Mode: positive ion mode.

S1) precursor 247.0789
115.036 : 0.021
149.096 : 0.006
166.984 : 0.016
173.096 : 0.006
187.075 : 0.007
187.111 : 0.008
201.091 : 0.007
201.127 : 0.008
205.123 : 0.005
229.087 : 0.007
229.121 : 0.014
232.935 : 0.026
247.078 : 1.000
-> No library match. No formula scored well. Mass differences fit C5H8O4 to 115.036. Low-mass fragments fit 149.096 C10H13O+. It comes off at 43 s.

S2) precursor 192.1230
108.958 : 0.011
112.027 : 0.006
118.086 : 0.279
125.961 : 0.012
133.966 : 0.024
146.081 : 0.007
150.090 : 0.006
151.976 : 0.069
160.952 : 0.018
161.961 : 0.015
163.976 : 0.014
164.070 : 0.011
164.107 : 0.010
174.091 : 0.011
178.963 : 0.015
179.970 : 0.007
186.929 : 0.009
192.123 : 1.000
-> Ion formula probably C8H18NO4+. Confidence 0.51. It comes off at 44 s.
Annotated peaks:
  m/z 192.123 C8H18NO4+ (precursor)
  m/z 118.086 C5H12NO2+ (C3H6O2 lost)

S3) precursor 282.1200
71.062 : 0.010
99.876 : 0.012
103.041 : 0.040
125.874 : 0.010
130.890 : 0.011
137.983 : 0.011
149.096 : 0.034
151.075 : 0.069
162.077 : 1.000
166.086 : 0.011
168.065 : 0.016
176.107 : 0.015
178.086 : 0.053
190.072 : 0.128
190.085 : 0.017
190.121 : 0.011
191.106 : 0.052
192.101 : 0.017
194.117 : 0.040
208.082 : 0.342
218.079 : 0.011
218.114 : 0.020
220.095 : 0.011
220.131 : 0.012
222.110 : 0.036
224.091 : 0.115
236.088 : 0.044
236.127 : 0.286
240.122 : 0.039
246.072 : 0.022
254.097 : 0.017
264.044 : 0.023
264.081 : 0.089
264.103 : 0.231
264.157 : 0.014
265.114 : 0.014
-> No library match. Tentative formulas, best first: C11H16N5O4+ 0.20. Low-mass fragments fit 162.077 C7H8N5+, 151.075 C9H11O2+. It comes off at 89 s.

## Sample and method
Source given for the study: environmental samples
Instrument: LTQ Orbitrap Elite
Study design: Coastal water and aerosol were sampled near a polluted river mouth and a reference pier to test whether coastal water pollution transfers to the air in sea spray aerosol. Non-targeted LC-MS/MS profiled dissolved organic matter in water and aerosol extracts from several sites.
This injection: setting: pier ocean water; material: seawater or river water; extract: PPL solid-phase extraction; method: LC-MS/MS positive mode, LTQ Orbitrap Elite; latitude and longitude as deposited: 32.87 N, 117.26 W
Project: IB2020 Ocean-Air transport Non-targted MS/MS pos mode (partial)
